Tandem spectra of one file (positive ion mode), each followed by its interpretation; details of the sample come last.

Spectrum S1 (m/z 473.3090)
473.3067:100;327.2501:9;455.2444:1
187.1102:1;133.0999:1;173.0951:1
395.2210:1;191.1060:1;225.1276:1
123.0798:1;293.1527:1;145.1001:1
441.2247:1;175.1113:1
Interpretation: Neutral losses: C6H10O4 to 327.2501. Small ions: 145.1001 C11H13+, 133.0999 C10H13+, 123.0798 C8H11O+. RT 9.3 min.

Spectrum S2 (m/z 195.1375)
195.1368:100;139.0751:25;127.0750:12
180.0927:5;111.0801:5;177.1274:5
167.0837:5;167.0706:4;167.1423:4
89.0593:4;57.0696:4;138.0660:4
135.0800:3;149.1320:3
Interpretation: Likely formula C12H18O2 ([M+H]+, ion C12H19O2+). (p = 0.79). RT 9.3 min.
Ranked candidates for C12H18O2 [M+H]+: 8% CC(C)=CCC1(C)C(=O)CCCC1=O (in silico); 4% 2-tert-butyl-6-hydroxy-4,4-dimethylcyclohexa-2,5-dien-1-one, CC1(C)C=C(O)C(=O)C(C(C)(C)C)=C1; 88% not listed
Annotated peaks: 57.0696 = C4H9+ (C8H10O2 lost); 111.0801 = C7H11O+ (C5H8O lost); 127.0750 = C7H11O2+ (C5H8 lost); 135.0800 = C9H11O+ (C3H8O lost); 138.0660 = C8H10O2+•; 139.0751 = C8H11O2+ (C4H8 lost); 149.1320 = C11H17+ (CH2O2 lost); 167.1423 = C11H19O+ (CO lost); 177.1274 = C12H17O+ (H2O lost); 195.1368 = C12H19O2+ precursor

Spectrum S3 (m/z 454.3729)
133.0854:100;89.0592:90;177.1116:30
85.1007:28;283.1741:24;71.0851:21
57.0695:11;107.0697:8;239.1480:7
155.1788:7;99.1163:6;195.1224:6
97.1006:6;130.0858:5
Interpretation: [M+NH4]+ of C23H48O7; a weak lead is CCCCCCCCCCCOCCOCCOCCOCCOCCOCCO or something close to it. Likely class: Organooxygen compounds. (p = 0.65). RT 9.7 min.
Ranked candidates for C23H48O7 [M+NH4]+: 65% CCCCCCCCCCCOCCOCCOCCOCCOCCOCCO; 35% not listed
Annotated peaks: 57.0695 = C4H9+; 71.0851 = C5H11+; 85.1007 = C6H13+; 89.0592 = C4H9O2+; 97.1006 = C7H13+; 99.1163 = C7H15+; 107.0697 = C4H11O3+; 133.0854 = C6H13O3+; 155.1788 = C11H23+; 177.1116 = C8H17O4+; 195.1224 = C8H19O5+; 239.1480 = C10H23O6+; 283.1741 = C12H27O7+ (C11H25N lost)

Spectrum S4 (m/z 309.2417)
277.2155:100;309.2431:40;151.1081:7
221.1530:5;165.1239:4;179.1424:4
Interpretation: Candidate ion formulas, none certain: C19H33O3+ (46% of fragment height). Assuming C19H33O3+: peaks explained: 277.2155 C18H29O2+, 221.1530 C14H21O2+, 179.1424 C12H19O+. Neutral losses: CH4O to 277.2155. RT 10.1 min.

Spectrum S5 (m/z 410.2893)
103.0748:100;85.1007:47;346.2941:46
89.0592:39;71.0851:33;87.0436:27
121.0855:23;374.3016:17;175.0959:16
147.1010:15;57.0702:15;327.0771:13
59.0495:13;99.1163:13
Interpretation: Best ion formula, uncertain: C23H40NO5+. (p = 0.87). RT 10.6 min.
Annotated peaks: 57.0702 = C4H9+; 59.0495 = C3H7O+; 71.0851 = C5H11+; 85.1007 = C6H13+; 87.0436 = C4H7O2+; 99.1163 = C7H15+; 103.0748 = C5H11O2+; 121.0855 = C5H13O3+; 147.1010 = C7H15O3+; 175.0959 = C8H15O4+

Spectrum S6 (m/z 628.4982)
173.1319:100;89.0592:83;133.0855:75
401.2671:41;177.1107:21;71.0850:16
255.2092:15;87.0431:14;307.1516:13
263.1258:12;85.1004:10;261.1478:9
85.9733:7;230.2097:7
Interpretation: Likely formula C32H66O10 ([M+NH4]+, ion C32H70NO10+). Likely class: Organooxygen compounds. (p = 0.75). RT 10.8 min.
Ranked candidates for C32H66O10 [M+NH4]+: 38% CCCCCCCCCCCCCCOCCOCCOCCOCCOCCOCCOCCOCCOCCO; 62% not listed
Annotated peaks: 71.0850 = C5H11+; 85.1004 = C6H13+; 87.0431 = C4H7O2+; 89.0592 = C4H9O2+; 133.0855 = C6H13O3+; 173.1319 = C13H17+; 177.1107 = C8H17O4+; 230.2097 = C13H28NO2+; 255.2092 = C19H27+; 261.1478 = C16H21O3+; 263.1258 = C15H19O4+

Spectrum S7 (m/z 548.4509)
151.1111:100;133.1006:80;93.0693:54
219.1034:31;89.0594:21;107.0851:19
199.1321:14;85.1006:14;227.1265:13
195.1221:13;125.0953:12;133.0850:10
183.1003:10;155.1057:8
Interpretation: Best ion formula, uncertain: C30H62NO7+. This ion alone may not settle the call. (p = 0.90). RT 11.0 min.
Annotated peaks: 85.1006 = C6H13+; 93.0693 = C7H9+; 107.0851 = C8H11+; 125.0953 = C8H13O+; 133.1006 = C10H13+; 151.1111 = C10H15O+; 155.1057 = C9H15O2+; 183.1003 = C10H15O3+; 195.1221 = C8H19O5+; 199.1321 = C11H19O3+; 227.1265 = C12H19O4+

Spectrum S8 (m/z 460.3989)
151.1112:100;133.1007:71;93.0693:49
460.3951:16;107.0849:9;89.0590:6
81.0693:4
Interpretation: Likely formula C26H50O5 ([M+NH4]+, ion C26H54NO5+). (p = 0.86). RT 11.1 min.
Annotated peaks: 81.0693 = C6H9+; 93.0693 = C7H9+; 107.0849 = C8H11+; 133.1007 = C10H13+; 151.1112 = C10H15O+; 460.3951 = C26H54NO5+ precursor

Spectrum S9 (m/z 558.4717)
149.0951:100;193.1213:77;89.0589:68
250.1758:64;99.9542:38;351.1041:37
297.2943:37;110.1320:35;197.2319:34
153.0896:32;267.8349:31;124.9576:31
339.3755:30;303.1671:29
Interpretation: Best ion formula, uncertain: C32H64NO6+. (p = 0.64). RT 11.2 min.
Annotated peaks: 149.0951 = C10H13O+; 153.0896 = C9H13O2+; 193.1213 = C12H17O2+

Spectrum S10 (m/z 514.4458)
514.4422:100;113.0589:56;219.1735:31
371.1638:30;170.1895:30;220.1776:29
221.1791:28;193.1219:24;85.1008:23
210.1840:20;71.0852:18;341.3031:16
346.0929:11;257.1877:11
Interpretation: Small ions: 170.1895 C11H24N+, 85.1008 C6H13+, 71.0852 C5H11+. RT 11.3 min.

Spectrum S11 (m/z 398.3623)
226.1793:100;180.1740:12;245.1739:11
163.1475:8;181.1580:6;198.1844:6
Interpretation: [M+H]+ of C24H47NO3; a weak lead is 6-(octadecanoylamino)hexanoic acid, CCCCCCCCCCCCCCCCCC(=O)NCCCCCC(=O)O or something close to it. Likely class: Fatty Acyls. (p = 0.52). RT 11.4 min.
Annotated peaks: 163.1475 = C12H19+; 180.1740 = C12H22N+; 181.1580 = C12H21O+; 198.1844 = C12H24NO+; 226.1793 = C13H24NO2+ (C11H24O lost)

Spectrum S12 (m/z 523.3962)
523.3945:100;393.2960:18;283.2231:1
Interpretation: Composition C29H56NaO6+; not identified further. A better scan would help confirm this. (p = 0.91). RT 12.0 min.
Annotated peaks: 283.2231 = C15H32NaO3+; 393.2960 = C22H42NaO4+ (C7H14O2 lost); 523.3945 = C29H56NaO6+ precursor

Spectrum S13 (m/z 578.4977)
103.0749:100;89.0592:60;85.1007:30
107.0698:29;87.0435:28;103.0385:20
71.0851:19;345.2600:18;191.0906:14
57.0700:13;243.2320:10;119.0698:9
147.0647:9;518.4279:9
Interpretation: Best ion formula, uncertain: C32H68NO7+. (p = 0.60). RT 13.2 min.
Annotated peaks: 57.0700 = C4H9+; 71.0851 = C5H11+; 85.1007 = C6H13+; 87.0435 = C4H7O2+; 103.0385 = C4H7O3+; 103.0749 = C5H11O2+; 107.0698 = C4H11O3+; 119.0698 = C5H11O3+; 147.0647 = C6H11O4+; 191.0906 = C8H15O5+

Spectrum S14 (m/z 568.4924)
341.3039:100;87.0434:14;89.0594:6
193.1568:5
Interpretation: Candidate ion formulas, none certain: C34H66NO5+ (39% of fragment height). Small ions: 89.0594 C4H9O2+, 87.0434 C4H7O2+. RT 13.5 min.

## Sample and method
Source given for the study: environmental samples
Mass spectrometer: Q Exactive
This injection: setting: GOSHIP cruise, Pacific, deep water (>500 m); material: deep seawater dissolved organic matter
Title: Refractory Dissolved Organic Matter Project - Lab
